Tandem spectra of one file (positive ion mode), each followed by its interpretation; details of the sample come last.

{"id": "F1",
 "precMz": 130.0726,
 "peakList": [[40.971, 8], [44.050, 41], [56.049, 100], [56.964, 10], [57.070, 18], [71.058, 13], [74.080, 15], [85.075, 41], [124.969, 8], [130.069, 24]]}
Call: By mass alone: 85.075 C4H9N2+, 57.070 C4H9+, 56.049 C3H6N+. No confident formula. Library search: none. RT = 3796 s

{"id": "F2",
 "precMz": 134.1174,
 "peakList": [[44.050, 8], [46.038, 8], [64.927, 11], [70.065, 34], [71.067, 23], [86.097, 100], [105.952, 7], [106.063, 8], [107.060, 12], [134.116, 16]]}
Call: Tentative composition C6H16NO2+. The call may need more than this one scan. (p = 0.84). RT = 2891 s.
Annotated peaks: 44.050: C2H6N+; 70.065: C4H8N+; 86.097: C5H12N+; 134.116: precursor

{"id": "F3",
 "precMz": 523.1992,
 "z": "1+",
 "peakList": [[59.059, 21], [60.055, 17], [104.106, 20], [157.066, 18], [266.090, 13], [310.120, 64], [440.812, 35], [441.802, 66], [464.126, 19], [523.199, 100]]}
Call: Mass differences fit C3H9N to 464.126. By mass alone: 104.106 C5H14NO+, 59.059 C2H7N2+. No confident formula. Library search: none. RT = 2074 s

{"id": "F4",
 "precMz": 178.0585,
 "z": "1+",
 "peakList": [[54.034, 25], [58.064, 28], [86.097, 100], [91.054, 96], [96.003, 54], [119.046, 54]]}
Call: Composition C6H9N3NaO2+; not identified further. This ion alone may not settle the call. Some main peaks are unassigned, so the spectrum may be mixed. RT = 2295 s

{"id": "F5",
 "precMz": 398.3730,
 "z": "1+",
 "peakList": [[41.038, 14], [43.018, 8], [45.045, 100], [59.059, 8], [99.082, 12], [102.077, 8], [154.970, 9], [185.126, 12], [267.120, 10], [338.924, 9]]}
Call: By mass alone: 59.059 C2H7N2+, 43.018 C2H3O+, 41.038 C3H5+. Ranked ion formulas (unconfirmed): C23H48N3O2+ 0.16. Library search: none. RT = 1829 s

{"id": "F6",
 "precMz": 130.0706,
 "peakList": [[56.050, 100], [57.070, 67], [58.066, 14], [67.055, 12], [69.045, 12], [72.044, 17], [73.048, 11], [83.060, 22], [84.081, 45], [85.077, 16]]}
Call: By mass alone: 67.055 C5H7+, 58.066 C3H8N+, 57.070 C4H9+, 56.050 C3H6N+. No confident formula. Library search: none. RT = 3613 s

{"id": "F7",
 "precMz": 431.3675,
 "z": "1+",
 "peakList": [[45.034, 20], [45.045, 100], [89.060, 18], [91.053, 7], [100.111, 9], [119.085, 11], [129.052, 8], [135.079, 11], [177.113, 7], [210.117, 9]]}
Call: By mass alone: 119.085 C9H11+, 100.111 C6H14N+, 89.060 C4H9O2+, 45.034 C2H5O+. No confident formula. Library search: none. RT = 2244 s

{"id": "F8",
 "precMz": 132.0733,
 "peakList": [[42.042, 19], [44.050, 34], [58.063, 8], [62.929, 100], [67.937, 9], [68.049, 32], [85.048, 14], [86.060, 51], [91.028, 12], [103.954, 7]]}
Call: No confident formula. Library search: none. RT = 2028 s

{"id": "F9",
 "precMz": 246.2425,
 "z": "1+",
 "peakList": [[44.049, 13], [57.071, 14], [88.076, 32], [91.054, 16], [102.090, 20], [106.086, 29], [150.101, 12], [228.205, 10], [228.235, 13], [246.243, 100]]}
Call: C14H32NO2+; most likely C14H31NO2 as [M+H]+. No structure assigned. RT = 6122 s

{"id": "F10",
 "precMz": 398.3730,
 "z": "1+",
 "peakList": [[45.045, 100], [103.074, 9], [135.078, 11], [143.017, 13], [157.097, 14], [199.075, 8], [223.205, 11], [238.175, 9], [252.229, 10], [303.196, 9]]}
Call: Ranked ion formulas (unconfirmed): C23H48N3O2+ 0.16. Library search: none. RT = 3000 s

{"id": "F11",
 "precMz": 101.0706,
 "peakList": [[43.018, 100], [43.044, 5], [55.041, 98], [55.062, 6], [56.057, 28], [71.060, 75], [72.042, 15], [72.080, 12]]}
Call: C4H9N2O+; most likely C4H8N2O as [M+H]+. No structure assigned. (p = 0.78). RT = 3789 s.
Annotated peaks: 43.018: C2H3O+; 71.060: C3H7N2+

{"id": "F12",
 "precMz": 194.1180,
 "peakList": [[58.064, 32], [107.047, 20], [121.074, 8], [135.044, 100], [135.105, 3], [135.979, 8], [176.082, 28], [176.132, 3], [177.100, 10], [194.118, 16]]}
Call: Tentatively (4-carboxyphenyl)methyl-trimethylazanium, C[N+](C)(C)Cc1ccc(C(=O)O)cc1 (C11H16NO2, [M]+). (p = 0.55). RT = 1752 s.
Annotated peaks: 58.064: C3H8N+; 135.044: C8H7O2+; 176.082: C11H12O2+•; 194.118: precursor
Chance of each structure for C11H16NO2 [M]+: (4-carboxyphenyl)methyl-trimethylazanium, C[N+](C)(C)Cc1ccc(C(=O)O)cc1 55%; (3-carboxyphenyl)methyl-trimethylazanium, C[N+](C)(C)Cc1cccc(C(=O)O)c1 6%; none of these 39%

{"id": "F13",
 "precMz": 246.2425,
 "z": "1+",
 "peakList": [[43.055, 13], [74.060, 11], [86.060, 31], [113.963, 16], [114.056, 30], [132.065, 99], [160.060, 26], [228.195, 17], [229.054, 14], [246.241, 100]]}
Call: By mass alone: 74.060 C3H8NO+, 43.055 C3H7+. No confident formula. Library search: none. RT = 3643 s

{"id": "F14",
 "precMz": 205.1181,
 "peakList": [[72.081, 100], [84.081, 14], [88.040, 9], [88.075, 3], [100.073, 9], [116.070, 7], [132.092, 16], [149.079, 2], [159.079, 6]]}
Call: Tentative composition C8H17N2O4+. Likely class: Carboxylic acids and derivatives. (p = 0.85). RT = 2603 s.
Annotated peaks: 72.081: C4H10N+; 84.081: C5H10N+; 88.040: C3H6NO2+; 116.070: C5H10NO2+

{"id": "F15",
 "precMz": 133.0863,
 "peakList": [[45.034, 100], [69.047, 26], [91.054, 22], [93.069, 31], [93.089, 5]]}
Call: C6H13O3+; most likely C6H12O3 as [M+H]+. No structure assigned. (p = 0.79). RT = 1560 s.
Annotated peaks: 45.034: C2H5O+
Chance of each structure for C6H12O3 [M+H]+: 4-methoxy-2-methyloxolan-3-ol, COC1COC(C)C1O 28%; 2-Ethoxyethyl acetate, CCOCCOC(C)=O 7%; Paraldehyde, CC1OC(C)OC(C)O1 5%; none of these 60%

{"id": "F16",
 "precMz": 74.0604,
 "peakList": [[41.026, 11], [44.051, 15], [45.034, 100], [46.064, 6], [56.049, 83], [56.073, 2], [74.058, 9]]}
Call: C3H8NO+; most likely C3H7NO as [M+H]+. No structure assigned. (p = 0.99). RT = 3725 s.
Annotated peaks: 45.034: C2H5O+; 56.049: C3H6N+

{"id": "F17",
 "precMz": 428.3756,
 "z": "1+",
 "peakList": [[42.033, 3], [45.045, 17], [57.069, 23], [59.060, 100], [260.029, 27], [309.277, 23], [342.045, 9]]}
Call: By mass alone: 59.060 C2H7N2+, 57.069 C4H9+. No confident formula. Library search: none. RT = 2282 s

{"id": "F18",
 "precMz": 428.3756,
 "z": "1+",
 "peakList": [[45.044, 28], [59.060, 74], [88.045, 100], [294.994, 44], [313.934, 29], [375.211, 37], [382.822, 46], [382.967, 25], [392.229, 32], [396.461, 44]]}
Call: By mass alone: 59.060 C2H7N2+. No confident formula. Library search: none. RT = 3121 s

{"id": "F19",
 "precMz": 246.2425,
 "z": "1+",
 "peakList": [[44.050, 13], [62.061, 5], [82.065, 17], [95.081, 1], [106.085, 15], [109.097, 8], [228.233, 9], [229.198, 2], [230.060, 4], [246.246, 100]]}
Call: Mass differences fit H2O to 228.233. Ranked ion formulas (unconfirmed): C14H32NO2+ 0.90. Top candidate: [M+H]+ of C14H31NO2. If C14H32NO2+: assigned ions: 228.233 C14H30NO+, 106.085 C4H12NO2+, 82.065 C5H8N+, 62.061 C2H8NO+, 44.050 C2H6N+. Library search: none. RT = 2842 s

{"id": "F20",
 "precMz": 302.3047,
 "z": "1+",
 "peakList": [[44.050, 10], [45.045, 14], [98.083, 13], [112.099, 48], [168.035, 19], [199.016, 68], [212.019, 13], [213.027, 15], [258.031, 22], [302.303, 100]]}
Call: By mass alone: 44.050 C2H6N+. No confident formula. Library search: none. RT = 2270 s

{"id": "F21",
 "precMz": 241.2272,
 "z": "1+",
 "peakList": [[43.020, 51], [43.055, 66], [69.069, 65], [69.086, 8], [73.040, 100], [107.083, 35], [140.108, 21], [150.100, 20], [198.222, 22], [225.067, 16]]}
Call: C14H29N2O+; most likely C14H28N2O as [M+H]+. No structure assigned. (p = 0.72). RT = 6125 s.
Annotated peaks: 43.055: C3H7+; 69.069: C5H9+; 73.040: C2H5N2O+; 140.108: C8H14NO+; 198.222: C13H28N+

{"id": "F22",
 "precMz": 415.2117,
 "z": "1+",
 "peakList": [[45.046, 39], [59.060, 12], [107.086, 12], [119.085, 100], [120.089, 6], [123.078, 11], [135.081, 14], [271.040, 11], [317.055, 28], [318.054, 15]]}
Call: C24H31O6+; most likely C24H30O6 as [M+H]+. No structure assigned. (p = 0.72). RT = 2518 s.
Annotated peaks: 107.086: C8H11+; 119.085: C9H11+; 135.081: C9H11O+

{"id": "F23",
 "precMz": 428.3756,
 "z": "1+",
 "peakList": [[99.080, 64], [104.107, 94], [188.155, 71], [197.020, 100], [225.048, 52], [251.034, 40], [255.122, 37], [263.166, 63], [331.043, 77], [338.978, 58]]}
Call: By mass alone: 104.107 C5H14NO+. No confident formula. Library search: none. RT = 3787 s

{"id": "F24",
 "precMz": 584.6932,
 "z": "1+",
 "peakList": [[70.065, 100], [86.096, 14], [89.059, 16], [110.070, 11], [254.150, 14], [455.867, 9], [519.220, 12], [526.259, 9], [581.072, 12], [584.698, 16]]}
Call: By mass alone: 89.059 C4H9O2+, 86.096 C5H12N+, 70.065 C4H8N+. No confident formula. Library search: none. RT = 3823 s

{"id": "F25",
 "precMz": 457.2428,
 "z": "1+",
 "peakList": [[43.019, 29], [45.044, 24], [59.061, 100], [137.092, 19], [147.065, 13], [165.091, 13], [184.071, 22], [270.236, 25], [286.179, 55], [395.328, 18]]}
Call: By mass alone: 59.061 C2H7N2+, 43.019 C2H3O+. No confident formula. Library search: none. RT = 2131 s

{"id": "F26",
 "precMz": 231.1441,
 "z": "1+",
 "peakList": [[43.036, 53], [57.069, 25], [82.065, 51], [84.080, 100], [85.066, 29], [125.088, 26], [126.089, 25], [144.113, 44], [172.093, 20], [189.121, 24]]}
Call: Tentative composition C12H16N5+. The selected precursor is its M+1 isotope peak. RT = 1732 s

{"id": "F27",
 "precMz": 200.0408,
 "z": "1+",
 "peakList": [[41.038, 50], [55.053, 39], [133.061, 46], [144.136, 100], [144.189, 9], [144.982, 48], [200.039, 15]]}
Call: By mass alone: 41.038 C3H5+. No confident formula. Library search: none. RT = 2332 s

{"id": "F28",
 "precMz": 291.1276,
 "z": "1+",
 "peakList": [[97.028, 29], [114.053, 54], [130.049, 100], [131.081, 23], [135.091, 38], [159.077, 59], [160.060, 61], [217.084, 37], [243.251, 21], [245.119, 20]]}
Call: By mass alone: 130.049 C5H8NO3+. No confident formula. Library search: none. RT = 2509 s

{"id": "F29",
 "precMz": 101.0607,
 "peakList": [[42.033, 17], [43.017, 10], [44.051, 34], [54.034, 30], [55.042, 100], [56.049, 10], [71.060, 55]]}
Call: By mass alone: 44.051 C2H6N+, 43.017 C2H3O+. No confident formula. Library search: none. RT = 3727 s

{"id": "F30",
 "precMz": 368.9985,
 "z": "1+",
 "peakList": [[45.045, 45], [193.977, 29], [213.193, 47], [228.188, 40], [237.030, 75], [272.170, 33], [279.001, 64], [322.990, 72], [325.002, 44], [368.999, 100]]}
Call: Mass differences fit CH2O2 to 322.990. No confident formula. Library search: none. RT = 2171 s

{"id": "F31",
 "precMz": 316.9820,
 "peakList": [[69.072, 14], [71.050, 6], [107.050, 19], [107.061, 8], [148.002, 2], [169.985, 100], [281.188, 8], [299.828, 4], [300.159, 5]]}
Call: By mass alone: 107.050 C7H7O+, 71.050 C4H7O+. No confident formula. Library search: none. RT = 1446 s

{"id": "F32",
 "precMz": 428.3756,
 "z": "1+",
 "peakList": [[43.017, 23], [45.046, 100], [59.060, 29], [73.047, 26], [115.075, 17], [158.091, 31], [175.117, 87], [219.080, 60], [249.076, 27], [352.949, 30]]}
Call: By mass alone: 59.060 C2H7N2+, 43.017 C2H3O+. No confident formula. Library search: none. RT = 2718 s

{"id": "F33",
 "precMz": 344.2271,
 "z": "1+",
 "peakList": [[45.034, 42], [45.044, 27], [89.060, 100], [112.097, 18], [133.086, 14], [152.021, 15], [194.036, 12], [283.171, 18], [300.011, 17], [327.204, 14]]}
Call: Tentatively heptaethylene glycol, OCCOCCOCCOCCOCCOCCOCCO (C14H30O8, [M+NH4]+). (p = 0.61). RT = 2981 s.
Annotated peaks: 45.034: C2H5O+; 89.060: C4H9O2+; 133.086: C6H13O3+
Chance of each structure for C14H30O8 [M+NH4]+: heptaethylene glycol, OCCOCCOCCOCCOCCOCCOCCO 61%; none of these 39%

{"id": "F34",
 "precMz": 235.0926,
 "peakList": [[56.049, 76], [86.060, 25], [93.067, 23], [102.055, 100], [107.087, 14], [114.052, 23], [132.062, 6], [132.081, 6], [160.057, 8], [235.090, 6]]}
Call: [M+H]+ of C8H14N2O6; a weak lead is Ethylenediaminetriacetic acid, O=C(O)CNCCN(CC(=O)O)CC(=O)O or something close to it. (p = 0.52). RT = 2996 s.
Annotated peaks: 56.049: C3H6N+; 86.060: C4H8NO+; 102.055: C4H8NO2+; 235.090: precursor
Chance of each structure for C8H14N2O6 [M+H]+: Ethylenediaminetriacetic acid, O=C(O)CNCCN(CC(=O)O)CC(=O)O 34%; none of these 66%

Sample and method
Organism: Homo sapiens
Acquired on: 6545 Q-TOF LC/MS
Study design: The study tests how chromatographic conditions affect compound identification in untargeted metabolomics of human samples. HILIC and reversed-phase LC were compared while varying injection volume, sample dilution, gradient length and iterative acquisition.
Run details: dose: 10 uL injection
Dataset: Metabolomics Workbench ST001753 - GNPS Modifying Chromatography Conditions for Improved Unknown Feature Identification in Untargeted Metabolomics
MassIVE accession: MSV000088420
